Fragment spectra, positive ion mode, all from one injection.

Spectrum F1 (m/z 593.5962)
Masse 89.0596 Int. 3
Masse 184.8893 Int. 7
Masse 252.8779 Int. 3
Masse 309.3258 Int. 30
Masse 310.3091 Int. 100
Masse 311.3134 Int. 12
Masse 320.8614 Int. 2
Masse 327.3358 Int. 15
Ion formula C38H77N2O2+; adduct and structure open. tR 8.7 min.

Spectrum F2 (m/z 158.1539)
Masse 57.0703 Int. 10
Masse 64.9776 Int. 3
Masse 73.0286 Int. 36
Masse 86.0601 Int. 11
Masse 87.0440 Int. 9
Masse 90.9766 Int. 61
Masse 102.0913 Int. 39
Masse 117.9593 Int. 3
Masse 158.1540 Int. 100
Tentative composition C9H20NO+. tR 8.7 min.

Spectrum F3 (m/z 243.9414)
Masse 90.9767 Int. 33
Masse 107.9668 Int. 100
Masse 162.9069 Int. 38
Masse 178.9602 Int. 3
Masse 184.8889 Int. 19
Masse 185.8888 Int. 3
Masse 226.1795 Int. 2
Reads as inorganic or metal-containing ion. tR 8.7 min.

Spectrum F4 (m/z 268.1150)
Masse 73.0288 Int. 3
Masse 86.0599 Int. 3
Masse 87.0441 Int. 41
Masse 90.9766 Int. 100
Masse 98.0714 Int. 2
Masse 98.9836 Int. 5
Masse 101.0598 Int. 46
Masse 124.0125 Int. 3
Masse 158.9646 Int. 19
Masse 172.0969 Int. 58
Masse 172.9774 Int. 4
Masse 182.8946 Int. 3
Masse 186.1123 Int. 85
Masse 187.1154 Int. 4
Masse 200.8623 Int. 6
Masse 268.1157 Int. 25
C11H19NNaO5+; most likely C11H19NO5 as [M+Na]+. No structure assigned. Class: Carboxylic acids and derivatives. Another ion of the same compound would help confirm this. tR 8.8 min.
Peaks: 268.1157 C11H19NNaO5+ precursor | 186.1123 C9H16NO3+ (C2H3NaO2 lost) | 172.0969 C8H14NO3+ (C3H5NaO2 lost) | 101.0598 C5H9O2+ | 87.0441 C4H7O2+

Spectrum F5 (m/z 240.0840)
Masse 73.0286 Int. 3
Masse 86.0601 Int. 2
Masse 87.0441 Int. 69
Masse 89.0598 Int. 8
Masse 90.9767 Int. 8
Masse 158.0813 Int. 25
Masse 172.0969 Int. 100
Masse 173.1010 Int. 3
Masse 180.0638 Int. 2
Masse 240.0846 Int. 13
Tentative composition C9H15NNaO5+. Another ion of the same compound would help confirm this. tR 8.8 min.
Peaks: 240.0846 C9H15NNaO5+ precursor | 172.0969 C8H14NO3+ (CHNaO2 lost) | 158.0813 C7H12NO3+ (C2H3NaO2 lost) | 89.0598 C4H9O2+ | 87.0441 C4H7O2+

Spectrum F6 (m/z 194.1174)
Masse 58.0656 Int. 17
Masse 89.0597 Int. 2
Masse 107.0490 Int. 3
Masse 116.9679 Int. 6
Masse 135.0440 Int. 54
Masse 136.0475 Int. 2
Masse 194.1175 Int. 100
Tentatively (4-carboxyphenyl)methyl-trimethylazanium, C[N+](C)(C)Cc1ccc(C(=O)O)cc1 (C11H16NO2, [M]+). tR 8.8 min.
Peaks: 194.1175 C11H16NO2+ precursor | 135.0440 C8H7O2+ (C3H9N lost) | 107.0490 C7H7O+ (C4H9NO lost) | 58.0656 C3H8N+
Candidates for C11H16NO2 [M]+, with the chance of each: (4-carboxyphenyl)methyl-trimethylazanium, C[N+](C)(C)Cc1ccc(C(=O)O)cc1 0.57 | (3-carboxyphenyl)methyl-trimethylazanium, C[N+](C)(C)Cc1cccc(C(=O)O)c1 0.06 | none of these 0.37

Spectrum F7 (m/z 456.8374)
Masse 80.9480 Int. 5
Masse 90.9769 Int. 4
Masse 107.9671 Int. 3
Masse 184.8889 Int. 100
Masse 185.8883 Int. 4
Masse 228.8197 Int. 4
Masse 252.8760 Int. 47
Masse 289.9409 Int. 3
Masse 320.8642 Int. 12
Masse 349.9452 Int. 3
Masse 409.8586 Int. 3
Reads as inorganic or metal-containing ion. tR 8.8 min.

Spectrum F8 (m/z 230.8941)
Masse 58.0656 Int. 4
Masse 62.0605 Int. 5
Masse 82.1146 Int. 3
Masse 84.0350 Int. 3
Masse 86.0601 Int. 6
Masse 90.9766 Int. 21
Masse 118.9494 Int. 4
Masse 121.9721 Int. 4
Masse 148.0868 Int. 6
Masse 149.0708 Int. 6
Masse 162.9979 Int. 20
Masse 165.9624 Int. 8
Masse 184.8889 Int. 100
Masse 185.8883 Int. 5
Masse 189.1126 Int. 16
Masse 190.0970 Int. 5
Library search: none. Formula: undetermined. Precursor loses CH2O2 to 184.8889. tR 8.9 min.

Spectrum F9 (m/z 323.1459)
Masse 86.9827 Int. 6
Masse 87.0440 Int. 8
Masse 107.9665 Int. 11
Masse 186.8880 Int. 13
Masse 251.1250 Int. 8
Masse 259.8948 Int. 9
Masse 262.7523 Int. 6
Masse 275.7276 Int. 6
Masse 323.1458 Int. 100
Tentative composition C15H24NaO6+. Another ion of the same compound would help confirm this. tR 8.9 min.

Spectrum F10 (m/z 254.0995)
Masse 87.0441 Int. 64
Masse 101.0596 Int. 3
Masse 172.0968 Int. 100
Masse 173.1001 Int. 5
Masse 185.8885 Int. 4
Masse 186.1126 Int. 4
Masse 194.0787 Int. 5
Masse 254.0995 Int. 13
Tentatively 2-[acetyl(2-acetyloxyethyl)amino]ethyl acetate, CC(=O)OCCN(CCOC(C)=O)C(C)=O (C10H17NO5, [M+Na]+). tR 8.9 min.
Peaks: 254.0995 C10H17NNaO5+ precursor | 194.0787 C8H13NNaO3+ (C2H4O2 lost) | 186.1126 C9H16NO3+ (CHNaO2 lost) | 172.0968 C8H14NO3+ (C2H3NaO2 lost) | 87.0441 C4H7O2+
Candidates for C10H17NO5 [M+Na]+, with the chance of each: 2-[acetyl(2-acetyloxyethyl)amino]ethyl acetate, CC(=O)OCCN(CCOC(C)=O)C(C)=O 0.65 | none of these 0.35

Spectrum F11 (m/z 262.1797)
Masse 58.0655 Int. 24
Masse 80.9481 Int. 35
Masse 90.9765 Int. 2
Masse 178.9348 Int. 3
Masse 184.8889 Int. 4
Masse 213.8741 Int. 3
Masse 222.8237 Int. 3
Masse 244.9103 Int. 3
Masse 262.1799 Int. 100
Tentative composition C16H24NO2+. A better scan would help confirm this. tR 8.9 min.

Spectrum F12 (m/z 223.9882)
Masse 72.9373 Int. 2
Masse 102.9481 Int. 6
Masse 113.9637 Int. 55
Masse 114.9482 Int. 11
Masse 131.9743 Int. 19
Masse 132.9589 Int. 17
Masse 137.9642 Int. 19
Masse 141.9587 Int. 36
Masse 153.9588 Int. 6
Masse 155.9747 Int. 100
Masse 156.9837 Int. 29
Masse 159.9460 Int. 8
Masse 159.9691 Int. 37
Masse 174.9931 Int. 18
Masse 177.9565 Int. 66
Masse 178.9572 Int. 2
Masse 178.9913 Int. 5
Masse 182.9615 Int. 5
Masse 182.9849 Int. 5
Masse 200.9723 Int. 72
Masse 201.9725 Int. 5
Reads as inorganic or metal-containing ion. tR 8.9 min.

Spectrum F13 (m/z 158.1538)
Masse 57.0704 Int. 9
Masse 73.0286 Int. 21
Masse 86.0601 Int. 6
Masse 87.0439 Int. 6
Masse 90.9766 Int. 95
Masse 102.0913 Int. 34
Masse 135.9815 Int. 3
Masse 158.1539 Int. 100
Tentative composition C9H20NO+. tR 8.9 min.

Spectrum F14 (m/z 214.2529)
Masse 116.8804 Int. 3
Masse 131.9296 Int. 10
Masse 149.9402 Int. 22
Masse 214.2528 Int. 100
Ion formula C14H32N+; adduct and structure open. tR 8.9 min.

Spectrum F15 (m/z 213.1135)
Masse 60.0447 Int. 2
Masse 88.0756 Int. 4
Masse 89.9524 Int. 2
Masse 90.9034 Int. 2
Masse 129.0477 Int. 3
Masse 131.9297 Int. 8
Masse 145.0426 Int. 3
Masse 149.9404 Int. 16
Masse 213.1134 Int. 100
Tentative composition C12H13N4+. A better scan would help confirm this. tR 9.0 min.

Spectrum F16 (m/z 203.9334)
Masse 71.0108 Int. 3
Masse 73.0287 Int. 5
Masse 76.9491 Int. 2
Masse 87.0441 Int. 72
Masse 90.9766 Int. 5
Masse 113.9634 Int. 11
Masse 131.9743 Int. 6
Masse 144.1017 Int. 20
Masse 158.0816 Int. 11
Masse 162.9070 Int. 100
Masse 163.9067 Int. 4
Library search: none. Formula: undetermined. tR 9.0 min.

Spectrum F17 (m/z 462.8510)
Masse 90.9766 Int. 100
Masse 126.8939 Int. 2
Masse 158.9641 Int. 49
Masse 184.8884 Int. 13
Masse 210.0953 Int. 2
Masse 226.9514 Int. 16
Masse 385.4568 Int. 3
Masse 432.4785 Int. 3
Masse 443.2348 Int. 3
Likely salt cluster ion: C4H8O10Cl2Na6K+. tR 9.0 min.

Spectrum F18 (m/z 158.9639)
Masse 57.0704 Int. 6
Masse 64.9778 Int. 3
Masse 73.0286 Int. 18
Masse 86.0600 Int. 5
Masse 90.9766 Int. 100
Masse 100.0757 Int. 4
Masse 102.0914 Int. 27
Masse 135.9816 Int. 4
Reads as inorganic or metal-containing ion. A better scan would help confirm this. tR 9.0 min.

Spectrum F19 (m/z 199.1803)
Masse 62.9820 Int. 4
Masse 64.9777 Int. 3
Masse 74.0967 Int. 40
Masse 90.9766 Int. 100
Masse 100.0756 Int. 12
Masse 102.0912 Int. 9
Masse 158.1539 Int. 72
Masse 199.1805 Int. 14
Tentative composition C11H23N2O+. tR 9.0 min.
Peaks: 199.1805 C11H23N2O+ precursor | 158.1539 C9H20NO+ (C2H3N lost) | 102.0912 C5H12NO+ (C6H11N lost) | 100.0756 C5H10NO+ (C6H13N lost) | 74.0967 C4H12N+

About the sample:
Source: Mus musculus
Mass spectrometer: Q Exactive
Preparation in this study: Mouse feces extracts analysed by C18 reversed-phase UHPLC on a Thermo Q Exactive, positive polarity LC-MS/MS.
Run details: material: feces; medium: low-fat diet; genotype: Fpr1 knockout
Title: SEED - Fpr1
Tags: Type 2 Diabetes, High Fat Diet, Metabolomics, Fpr1
Accession: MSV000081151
